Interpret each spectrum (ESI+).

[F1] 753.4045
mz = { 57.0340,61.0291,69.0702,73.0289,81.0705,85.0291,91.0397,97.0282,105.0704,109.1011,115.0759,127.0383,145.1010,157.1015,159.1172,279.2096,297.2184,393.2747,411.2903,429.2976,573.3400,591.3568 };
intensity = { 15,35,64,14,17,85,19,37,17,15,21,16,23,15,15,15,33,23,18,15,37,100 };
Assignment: Best ion formula, uncertain: C39H61O14+. Likely class: Steroids and steroid derivatives.
Possible structures for C39H60O14 [M+H]+ (probability): CC1CCC2(OC1)OC1CC3C4CC=C5CC(OC6OC(CO)C(OC7OC(CO)C(O)C(O)C7O)C(O)C6O)CCC5(C)C4CC(=O)C3(C)C1C2C 15%; not listed 85%
Fragment ions: 57.0340 C3H5O+; 61.0291 C2H5O2+; 69.0702 C5H9+; 73.0289 C3H5O2+; 81.0705 C6H9+; 85.0291 C4H5O2+; 91.0397 C3H7O3+; 97.0282 C5H5O2+; 105.0704 C8H9+; 109.1011 C8H13+; 115.0759 C6H11O2+; 127.0383 C6H7O3+; 145.1010 C11H13+; 157.1015 C12H13+; 159.1172 C12H15+; 411.2903 C27H39O3+

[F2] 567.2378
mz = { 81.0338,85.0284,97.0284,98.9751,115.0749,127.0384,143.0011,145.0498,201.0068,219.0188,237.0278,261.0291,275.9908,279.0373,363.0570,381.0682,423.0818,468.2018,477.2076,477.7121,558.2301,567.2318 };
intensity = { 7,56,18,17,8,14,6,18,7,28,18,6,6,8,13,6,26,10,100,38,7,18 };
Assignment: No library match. Formula: undetermined. Small ions: 145.0498 C6H9O4+, 97.0284 C5H5O2+, 85.0284 C4H5O2+, 81.0338 C5H5O+.

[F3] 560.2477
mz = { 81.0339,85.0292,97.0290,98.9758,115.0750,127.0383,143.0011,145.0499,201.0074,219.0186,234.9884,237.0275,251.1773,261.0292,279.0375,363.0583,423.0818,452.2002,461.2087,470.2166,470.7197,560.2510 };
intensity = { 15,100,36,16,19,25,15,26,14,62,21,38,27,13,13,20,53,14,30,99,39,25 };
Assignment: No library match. Formula: undetermined. Small ions: 145.0499 C6H9O4+, 97.0290 C5H5O2+, 85.0292 C4H5O2+, 81.0339 C5H5O+.

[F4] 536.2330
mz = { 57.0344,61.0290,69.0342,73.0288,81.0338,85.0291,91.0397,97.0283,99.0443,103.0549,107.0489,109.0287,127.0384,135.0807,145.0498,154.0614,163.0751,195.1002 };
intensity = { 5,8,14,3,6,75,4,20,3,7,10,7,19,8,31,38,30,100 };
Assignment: The ion is C23H38NO13+.
Fragment ions: 57.0344 C3H5O+; 61.0290 C2H5O2+; 69.0342 C4H5O+; 81.0338 C5H5O+; 85.0291 C4H5O2+; 91.0397 C3H7O3+; 97.0283 C5H5O2+; 103.0549 C8H7+; 107.0489 C7H7O+; 109.0287 C6H5O2+; 127.0384 C6H7O3+; 135.0807 C9H11O+; 145.0498 C6H9O4+; 163.0751 C10H11O2+

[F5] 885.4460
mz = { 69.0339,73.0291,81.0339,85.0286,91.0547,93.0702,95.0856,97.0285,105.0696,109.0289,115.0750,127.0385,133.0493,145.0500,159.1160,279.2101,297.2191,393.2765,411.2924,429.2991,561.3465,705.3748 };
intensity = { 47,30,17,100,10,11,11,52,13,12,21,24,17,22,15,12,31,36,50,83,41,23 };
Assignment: Best ion formula, uncertain: C44H69O18+. Likely class: Steroids and steroid derivatives.
Possible structures for C44H68O18 [M+H]+ (probability): Schidigerasaponin B1, C=C1CCC2(OC1)OC1CC3C4CCC5CC(OC6OC(CO)C(O)C(OC7OCC(O)C(O)C7O)C6OC6OC(CO)C(O)C(O)C6O)CCC5(C)C4CC(=O)C3(C)C1C2C 17%; not listed 83%
Fragment ions: 69.0339 C4H5O+; 73.0291 C3H5O2+; 81.0339 C5H5O+; 85.0286 C4H5O2+; 91.0547 C7H7+; 93.0702 C7H9+; 95.0856 C7H11+; 97.0285 C5H5O2+; 105.0696 C8H9+; 109.0289 C6H5O2+; 115.0750 C6H11O2+; 127.0385 C6H7O3+; 133.0493 C5H9O4+; 145.0500 C6H9O4+; 279.2101 C21H27+; 429.2991 C27H41O4+; 561.3465 C25H53O13+

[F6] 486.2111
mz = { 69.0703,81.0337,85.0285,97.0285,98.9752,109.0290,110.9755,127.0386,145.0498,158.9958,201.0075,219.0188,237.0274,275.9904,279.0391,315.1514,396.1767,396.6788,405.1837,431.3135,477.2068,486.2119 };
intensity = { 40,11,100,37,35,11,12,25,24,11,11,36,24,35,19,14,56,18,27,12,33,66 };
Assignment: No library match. Formula: undetermined. Small ions: 145.0498 C6H9O4+, 109.0290 C6H5O2+, 97.0285 C5H5O2+, 85.0285 C4H5O2+, 81.0337 C5H5O+, 69.0703 C5H9+.

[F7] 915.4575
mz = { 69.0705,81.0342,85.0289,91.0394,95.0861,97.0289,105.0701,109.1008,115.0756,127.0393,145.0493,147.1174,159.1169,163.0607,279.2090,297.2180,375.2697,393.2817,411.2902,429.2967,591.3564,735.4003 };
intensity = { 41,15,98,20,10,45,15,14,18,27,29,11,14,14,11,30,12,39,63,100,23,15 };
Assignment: Likely formula C45H70O19 ([M+H]+, ion C45H71O19+). Likely class: Steroids and steroid derivatives.
Fragment ions: 69.0705 C5H9+; 81.0342 C5H5O+; 85.0289 C4H5O2+; 91.0394 C3H7O3+; 95.0861 C7H11+; 97.0289 C5H5O2+; 105.0701 C8H9+; 109.1008 C8H13+; 115.0756 C6H11O2+; 127.0393 C6H7O3+; 145.0493 C6H9O4+; 147.1174 C11H15+; 159.1169 C12H15+; 163.0607 C6H11O5+; 375.2697 C27H35O+; 411.2902 C27H39O3+; 735.4003 C32H63O18+

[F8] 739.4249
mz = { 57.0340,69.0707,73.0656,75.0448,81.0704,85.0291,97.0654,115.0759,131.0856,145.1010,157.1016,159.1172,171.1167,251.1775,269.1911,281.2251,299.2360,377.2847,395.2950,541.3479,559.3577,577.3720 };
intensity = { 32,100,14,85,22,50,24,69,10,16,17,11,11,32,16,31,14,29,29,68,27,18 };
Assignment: Best ion formula, uncertain: C39H63O13+.
Possible structures for C39H62O13 [M+H]+ (probability): CC(CCC(=O)C(C)C1C(=O)CC2C3CC=C4CC(OC5OC(C)C(O)C(O)C5O)CCC4(C)C3CCC21C)COC1OC(CO)C(O)C(O)C1O 10%; Mannioside A, CC1CCC2(OC1)OC1CC3C4CC=C5CC(OC6OC(CO)C(O)C(OC7OC(C)C(O)C(O)C7O)C6O)CCC5(C)C4CCC3(C)C1(O)C2C 9%; CC(CCC(=O)C(C)C1C(=O)CC2C3CC=C4CC(OC5OC(CO)C(O)C(O)C5O)CCC4(C)C3CCC21C)COC1OC(C)C(O)C(O)C1O 6%; CC(CO)CCC(=O)C(C)C1C(=O)CC2C3CC=C4CC(OC5OC(CO)C(O)C(O)C5OC5OC(C)C(O)C(O)C5O)CCC4(C)C3CCC21C 3%; not listed 72%
Fragment ions: 57.0340 C3H5O+; 69.0707 C5H9+; 73.0656 C4H9O+; 75.0448 C3H7O2+; 81.0704 C6H9+; 85.0291 C4H5O2+; 97.0654 C6H9O+; 115.0759 C6H11O2+; 131.0856 C10H11+; 145.1010 C11H13+; 157.1016 C12H13+; 159.1172 C12H15+; 171.1167 C13H15+; 269.1911 C19H25O+; 299.2360 C21H31O+; 377.2847 C27H37O+; 395.2950 C27H39O2+; 577.3720 C33H53O8+

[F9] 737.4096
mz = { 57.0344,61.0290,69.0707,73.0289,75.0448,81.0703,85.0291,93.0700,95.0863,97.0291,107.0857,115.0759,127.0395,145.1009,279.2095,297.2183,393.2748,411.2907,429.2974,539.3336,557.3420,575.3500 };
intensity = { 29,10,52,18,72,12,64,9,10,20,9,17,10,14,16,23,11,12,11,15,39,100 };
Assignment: Best ion formula, uncertain: C39H61O13+.
Possible structures for C39H60O13 [M+H]+ (probability): CC1CCC2(OC1)OC1CC3C4CC=C5CC(OC6OC(C)C(OC7OC(CO)C(O)C(O)C7O)C(O)C6O)CCC5(C)C4CC(=O)C3(C)C1C2C 10%; CC1CCC2(OC1)OC1CC3C4CC=C5CC(OC6OC(C(=O)O)C(O)C(O)C6OC6OC(C)C(O)C(O)C6O)CCC5(C)C4CCC3(C)C1C2C 8%; not listed 82%
Fragment ions: 57.0344 C3H5O+; 61.0290 C2H5O2+; 69.0707 C5H9+; 73.0289 C3H5O2+; 75.0448 C3H7O2+; 81.0703 C6H9+; 85.0291 C4H5O2+; 93.0700 C7H9+; 95.0863 C7H11+; 97.0291 C5H5O2+; 107.0857 C8H11+; 115.0759 C6H11O2+; 127.0395 C6H7O3+; 145.1009 C11H13+; 411.2907 C27H39O3+

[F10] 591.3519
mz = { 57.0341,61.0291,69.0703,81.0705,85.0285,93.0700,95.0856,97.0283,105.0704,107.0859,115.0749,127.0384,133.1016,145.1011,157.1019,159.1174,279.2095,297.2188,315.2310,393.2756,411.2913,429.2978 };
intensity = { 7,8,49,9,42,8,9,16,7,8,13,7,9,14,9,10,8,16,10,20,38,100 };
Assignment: The ion is C33H51O9+.
Fragment ions: 57.0341 C3H5O+; 61.0291 C2H5O2+; 69.0703 C5H9+; 81.0705 C6H9+; 85.0285 C4H5O2+; 93.0700 C7H9+; 95.0856 C7H11+; 97.0283 C5H5O2+; 105.0704 C8H9+; 107.0859 C8H11+; 115.0749 C6H11O2+; 127.0384 C6H7O3+; 133.1016 C10H13+; 145.1011 C11H13+; 157.1019 C12H13+; 159.1174 C12H15+; 315.2310 C21H31O2+; 411.2913 C27H39O3+

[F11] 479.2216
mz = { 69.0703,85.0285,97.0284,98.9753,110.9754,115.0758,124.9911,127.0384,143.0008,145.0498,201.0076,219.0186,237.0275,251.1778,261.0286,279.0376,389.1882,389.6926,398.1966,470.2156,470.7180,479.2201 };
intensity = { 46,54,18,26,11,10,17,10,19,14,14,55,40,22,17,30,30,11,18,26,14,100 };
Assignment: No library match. Formula: undetermined. Small ions: 145.0498 C6H9O4+, 115.0758 C6H11O2+, 97.0284 C5H5O2+, 85.0285 C4H5O2+, 69.0703 C5H9+.

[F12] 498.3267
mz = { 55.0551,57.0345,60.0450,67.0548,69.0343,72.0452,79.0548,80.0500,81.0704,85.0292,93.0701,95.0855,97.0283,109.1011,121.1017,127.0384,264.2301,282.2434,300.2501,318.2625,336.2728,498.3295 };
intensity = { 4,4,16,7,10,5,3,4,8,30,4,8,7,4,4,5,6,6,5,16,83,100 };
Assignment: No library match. Formula: undetermined. Mass differences fit C6H12O6 to 318.2625. Small ions: 95.0855 C7H11+, 85.0292 C4H5O2+, 81.0704 C6H9+, 80.0500 C5H6N+, 72.0452 C3H6NO+, 69.0343 C4H5O+, 67.0548 C5H7+, 60.0450 C2H6NO+.

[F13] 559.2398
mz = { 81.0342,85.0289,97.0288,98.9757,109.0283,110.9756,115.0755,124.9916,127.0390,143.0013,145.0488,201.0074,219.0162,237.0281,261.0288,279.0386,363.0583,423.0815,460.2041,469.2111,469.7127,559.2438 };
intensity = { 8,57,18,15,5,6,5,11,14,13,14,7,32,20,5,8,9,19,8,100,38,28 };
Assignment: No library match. Formula: undetermined. Small ions: 127.0390 C6H7O3+, 115.0755 C6H11O2+, 97.0288 C5H5O2+, 85.0289 C4H5O2+, 81.0342 C5H5O+.

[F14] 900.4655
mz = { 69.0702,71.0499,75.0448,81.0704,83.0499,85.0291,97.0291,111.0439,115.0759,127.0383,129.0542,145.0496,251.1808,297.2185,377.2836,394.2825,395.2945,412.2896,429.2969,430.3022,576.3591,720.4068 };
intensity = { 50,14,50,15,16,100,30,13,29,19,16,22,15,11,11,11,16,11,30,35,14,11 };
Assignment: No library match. Formula: undetermined. Mass differences fit C12H20O10 to 576.3591. Small ions: 115.0759 C6H11O2+, 97.0291 C5H5O2+, 85.0291 C4H5O2+, 83.0499 C5H7O+, 81.0704 C6H9+, 75.0448 C3H7O2+, 71.0499 C4H7O+, 69.0702 C5H9+.

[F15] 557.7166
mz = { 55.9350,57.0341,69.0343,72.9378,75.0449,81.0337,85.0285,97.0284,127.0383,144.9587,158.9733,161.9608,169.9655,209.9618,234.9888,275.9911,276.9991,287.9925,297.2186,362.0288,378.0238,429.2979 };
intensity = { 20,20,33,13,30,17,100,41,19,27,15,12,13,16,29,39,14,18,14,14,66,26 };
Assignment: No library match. Formula: undetermined. Small ions: 97.0284 C5H5O2+, 85.0285 C4H5O2+, 81.0337 C5H5O+, 69.0343 C4H5O+, 57.0341 C3H5O+.

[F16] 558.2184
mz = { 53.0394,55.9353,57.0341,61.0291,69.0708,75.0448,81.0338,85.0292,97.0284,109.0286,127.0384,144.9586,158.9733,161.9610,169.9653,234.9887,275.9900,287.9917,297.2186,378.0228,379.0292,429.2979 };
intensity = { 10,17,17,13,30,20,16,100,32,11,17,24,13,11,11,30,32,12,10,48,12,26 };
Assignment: Best ion formula, uncertain: C25H36NO13+.
Fragment ions: 53.0394 C4H5+; 57.0341 C3H5O+; 61.0291 C2H5O2+; 69.0708 C5H9+; 75.0448 C3H7O2+; 81.0338 C5H5O+; 85.0292 C4H5O2+; 97.0284 C5H5O2+; 109.0286 C6H5O2+; 127.0384 C6H7O3+

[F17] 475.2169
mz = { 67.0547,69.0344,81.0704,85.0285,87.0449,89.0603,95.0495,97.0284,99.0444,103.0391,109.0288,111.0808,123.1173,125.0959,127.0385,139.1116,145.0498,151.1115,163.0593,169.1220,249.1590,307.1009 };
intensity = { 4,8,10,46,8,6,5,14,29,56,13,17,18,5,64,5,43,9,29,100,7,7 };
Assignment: Likely formula C22H34O11 ([M+H]+, ion C22H35O11+).
Fragment ions: 67.0547 C5H7+; 69.0344 C4H5O+; 81.0704 C6H9+; 85.0285 C4H5O2+; 87.0449 C4H7O2+; 89.0603 C4H9O2+; 95.0495 C6H7O+; 97.0284 C5H5O2+; 99.0444 C5H7O2+; 103.0391 C4H7O3+; 109.0288 C6H5O2+; 111.0808 C7H11O+; 123.1173 C9H15+; 125.0959 C8H13O+; 127.0385 C6H7O3+; 139.1116 C9H15O+; 145.0498 C6H9O4+; 151.1115 C10H15O+; 163.0593 C6H11O5+; 169.1220 C10H17O2+

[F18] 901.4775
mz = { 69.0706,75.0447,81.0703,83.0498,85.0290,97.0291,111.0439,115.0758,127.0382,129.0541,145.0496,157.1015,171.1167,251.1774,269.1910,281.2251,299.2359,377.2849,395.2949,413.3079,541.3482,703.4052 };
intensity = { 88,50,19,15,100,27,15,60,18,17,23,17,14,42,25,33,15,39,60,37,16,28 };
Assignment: Likely formula C45H72O18 ([M+H]+, ion C45H73O18+). Likely class: Steroids and steroid derivatives.
Possible structures (probability): 17-hydroxygracillin, CC1CCC2(OC1)OC1CC3C4CC=C5CC(OC6OC(CO)C(O)C(OC7OC(CO)C(O)C(O)C7O)C6OC6OC(C)C(O)C(O)C6O)CCC5(C)C4CCC3(C)C1(O)C2C as [M+H]+ 18%; CC1CCC2(OC1)OC1CC3C4CC=C5CC(O)CC(OC6OC(CO)C(O)C(O)C6OC6OC(C)C(O)C(OC7OC(CO)C(O)C(O)C7O)C6O)C5(C)C4CCC3(C)C1C2C as [M+H]+ 3%; CC(CCC1(O)OC2CC3C4CC=C5CC(O)CC(OC6OC(CO)C(O)C(O)C6O)C5(C)C4CCC3(C)C2C1C)COC1OC(CO)C(O)C(O)C1OC1OC(C)C(O)C(O)C1O as [M+H-H2O]+ 3%; not listed 76%
Fragment ions: 69.0706 C5H9+; 75.0447 C3H7O2+; 81.0703 C6H9+; 83.0498 C5H7O+; 85.0290 C4H5O2+; 97.0291 C5H5O2+; 111.0439 C6H7O2+; 115.0758 C6H11O2+; 127.0382 C6H7O3+; 129.0541 C6H9O3+; 145.0496 C6H9O4+; 157.1015 C12H13+; 171.1167 C13H15+; 269.1910 C19H25O+; 377.2849 C27H37O+; 395.2949 C27H39O2+; 703.4052 C39H59O11+

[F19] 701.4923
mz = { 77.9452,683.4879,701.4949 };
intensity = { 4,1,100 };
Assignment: The ion is C36H66N6NaO6+. Another ion of the same compound would help confirm this.

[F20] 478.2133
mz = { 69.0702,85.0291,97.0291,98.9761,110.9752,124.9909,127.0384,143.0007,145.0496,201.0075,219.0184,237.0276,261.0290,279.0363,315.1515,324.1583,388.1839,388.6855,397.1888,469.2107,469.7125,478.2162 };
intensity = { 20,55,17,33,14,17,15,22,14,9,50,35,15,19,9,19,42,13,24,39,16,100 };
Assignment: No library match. Formula: undetermined. Small ions: 97.0291 C5H5O2+, 85.0291 C4H5O2+, 69.0702 C5H9+.

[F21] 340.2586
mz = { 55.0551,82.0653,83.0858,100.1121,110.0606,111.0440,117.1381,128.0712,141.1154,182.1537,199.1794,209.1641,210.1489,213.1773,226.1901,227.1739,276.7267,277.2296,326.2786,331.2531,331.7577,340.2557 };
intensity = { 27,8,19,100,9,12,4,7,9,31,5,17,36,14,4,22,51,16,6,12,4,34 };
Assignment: Best ion formula, uncertain: C18H34N3O3+.
Fragment ions: 55.0551 C4H7+; 82.0653 C5H8N+; 83.0858 C6H11+; 100.1121 C6H14N+; 110.0606 C6H8NO+; 111.0440 C6H7O2+; 117.1381 C6H17N2+; 128.0712 C6H10NO2+; 182.1537 C11H20NO+; 210.1489 C12H20NO2+

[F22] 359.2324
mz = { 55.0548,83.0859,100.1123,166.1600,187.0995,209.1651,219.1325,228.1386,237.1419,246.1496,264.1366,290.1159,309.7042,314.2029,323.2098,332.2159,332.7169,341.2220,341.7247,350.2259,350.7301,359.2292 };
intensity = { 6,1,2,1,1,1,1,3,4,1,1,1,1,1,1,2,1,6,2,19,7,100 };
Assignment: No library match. Formula: undetermined. Mass differences fit H2O to 341.2220. Small ions: 100.1123 C6H14N+, 55.0548 C4H7+.
